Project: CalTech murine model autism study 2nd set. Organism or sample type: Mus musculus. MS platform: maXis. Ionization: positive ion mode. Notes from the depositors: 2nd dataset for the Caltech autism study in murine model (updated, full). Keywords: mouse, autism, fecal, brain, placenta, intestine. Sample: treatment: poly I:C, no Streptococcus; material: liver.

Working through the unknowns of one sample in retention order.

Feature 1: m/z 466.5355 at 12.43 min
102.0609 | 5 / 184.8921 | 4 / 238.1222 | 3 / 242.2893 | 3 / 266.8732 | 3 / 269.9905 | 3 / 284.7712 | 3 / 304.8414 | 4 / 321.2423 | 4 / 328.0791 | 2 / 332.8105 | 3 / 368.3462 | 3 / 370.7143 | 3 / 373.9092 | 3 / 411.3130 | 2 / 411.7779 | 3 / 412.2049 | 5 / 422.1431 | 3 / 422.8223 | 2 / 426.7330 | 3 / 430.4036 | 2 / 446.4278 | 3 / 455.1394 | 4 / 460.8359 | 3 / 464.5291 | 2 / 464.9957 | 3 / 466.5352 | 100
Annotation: Ion formula probably C32H68N+.

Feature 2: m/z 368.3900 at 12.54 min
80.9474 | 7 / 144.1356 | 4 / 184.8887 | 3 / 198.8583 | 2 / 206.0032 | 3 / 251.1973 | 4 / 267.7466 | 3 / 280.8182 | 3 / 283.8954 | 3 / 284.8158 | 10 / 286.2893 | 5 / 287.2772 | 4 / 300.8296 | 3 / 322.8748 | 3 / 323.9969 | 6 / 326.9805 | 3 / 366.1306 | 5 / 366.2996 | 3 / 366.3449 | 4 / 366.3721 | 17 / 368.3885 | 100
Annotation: Ion formula probably C24H50NO+. A better scan would help confirm this.

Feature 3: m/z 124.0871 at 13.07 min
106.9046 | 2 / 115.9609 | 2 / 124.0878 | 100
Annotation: Composition C6H10N3+; not identified further. A better scan would help confirm this.

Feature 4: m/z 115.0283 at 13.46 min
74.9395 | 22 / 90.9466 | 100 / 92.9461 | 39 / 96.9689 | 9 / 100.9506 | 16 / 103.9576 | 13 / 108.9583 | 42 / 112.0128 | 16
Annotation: Likely inorganic or metal-containing ion.

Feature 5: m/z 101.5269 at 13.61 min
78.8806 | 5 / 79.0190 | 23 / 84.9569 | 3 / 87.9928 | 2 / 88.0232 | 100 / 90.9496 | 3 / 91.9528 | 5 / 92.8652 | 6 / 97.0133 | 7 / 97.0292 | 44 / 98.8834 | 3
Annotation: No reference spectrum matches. No formula scored well.

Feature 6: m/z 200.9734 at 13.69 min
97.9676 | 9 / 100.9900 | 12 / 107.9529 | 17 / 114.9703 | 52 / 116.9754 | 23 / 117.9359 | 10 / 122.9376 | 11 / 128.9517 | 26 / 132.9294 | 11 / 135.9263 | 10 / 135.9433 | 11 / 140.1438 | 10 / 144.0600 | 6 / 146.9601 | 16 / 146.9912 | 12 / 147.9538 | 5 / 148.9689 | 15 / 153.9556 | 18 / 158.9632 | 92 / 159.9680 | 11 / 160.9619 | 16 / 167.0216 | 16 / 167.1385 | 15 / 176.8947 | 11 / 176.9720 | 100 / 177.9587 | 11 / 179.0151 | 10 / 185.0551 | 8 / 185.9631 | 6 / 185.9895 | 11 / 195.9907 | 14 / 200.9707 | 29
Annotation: Likely inorganic or metal-containing ion. A better scan would help confirm this.

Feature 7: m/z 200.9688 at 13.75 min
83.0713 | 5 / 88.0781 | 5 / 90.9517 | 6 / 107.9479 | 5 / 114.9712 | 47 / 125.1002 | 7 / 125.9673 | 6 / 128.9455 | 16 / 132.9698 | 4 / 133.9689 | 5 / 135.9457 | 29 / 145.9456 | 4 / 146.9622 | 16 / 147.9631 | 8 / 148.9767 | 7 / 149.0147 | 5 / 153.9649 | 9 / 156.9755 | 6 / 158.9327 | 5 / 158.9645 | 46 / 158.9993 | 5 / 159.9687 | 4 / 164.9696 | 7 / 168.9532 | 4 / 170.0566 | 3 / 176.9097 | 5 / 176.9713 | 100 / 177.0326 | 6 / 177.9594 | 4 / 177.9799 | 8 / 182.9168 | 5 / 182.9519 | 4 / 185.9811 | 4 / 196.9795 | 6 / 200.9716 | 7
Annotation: Likely inorganic or metal-containing ion.

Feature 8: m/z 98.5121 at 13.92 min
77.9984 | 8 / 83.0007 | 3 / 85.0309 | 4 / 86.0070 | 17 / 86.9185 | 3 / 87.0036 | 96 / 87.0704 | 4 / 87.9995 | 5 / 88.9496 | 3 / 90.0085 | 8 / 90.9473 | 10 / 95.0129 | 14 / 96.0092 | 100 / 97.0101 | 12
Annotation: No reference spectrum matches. No formula scored well.

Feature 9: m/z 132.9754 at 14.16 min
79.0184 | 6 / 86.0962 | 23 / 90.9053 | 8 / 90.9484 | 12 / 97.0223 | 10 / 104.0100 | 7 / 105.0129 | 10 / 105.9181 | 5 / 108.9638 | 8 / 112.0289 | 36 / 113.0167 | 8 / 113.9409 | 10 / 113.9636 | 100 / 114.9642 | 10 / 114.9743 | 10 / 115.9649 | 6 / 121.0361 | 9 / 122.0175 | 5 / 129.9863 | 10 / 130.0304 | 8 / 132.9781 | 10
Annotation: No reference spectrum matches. No formula scored well.

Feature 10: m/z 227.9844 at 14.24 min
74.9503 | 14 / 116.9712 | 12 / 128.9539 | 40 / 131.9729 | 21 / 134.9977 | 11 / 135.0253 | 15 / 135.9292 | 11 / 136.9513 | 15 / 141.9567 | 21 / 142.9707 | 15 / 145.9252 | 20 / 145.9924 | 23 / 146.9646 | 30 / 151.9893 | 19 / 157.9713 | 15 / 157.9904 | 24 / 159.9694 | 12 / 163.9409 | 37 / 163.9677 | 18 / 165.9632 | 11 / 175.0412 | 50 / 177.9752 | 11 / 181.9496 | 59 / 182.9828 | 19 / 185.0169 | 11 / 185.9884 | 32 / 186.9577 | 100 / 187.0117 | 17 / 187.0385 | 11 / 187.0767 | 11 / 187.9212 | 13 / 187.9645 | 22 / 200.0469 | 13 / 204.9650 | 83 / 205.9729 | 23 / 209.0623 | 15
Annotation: Likely inorganic or metal-containing ion. A better scan would help confirm this.

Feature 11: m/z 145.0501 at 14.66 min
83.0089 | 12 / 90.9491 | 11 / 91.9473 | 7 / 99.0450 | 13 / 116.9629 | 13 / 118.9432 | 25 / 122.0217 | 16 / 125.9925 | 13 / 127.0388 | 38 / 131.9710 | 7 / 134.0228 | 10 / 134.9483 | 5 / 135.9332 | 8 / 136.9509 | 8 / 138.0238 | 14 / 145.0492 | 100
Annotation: Composition C6H9O4+; not identified further.
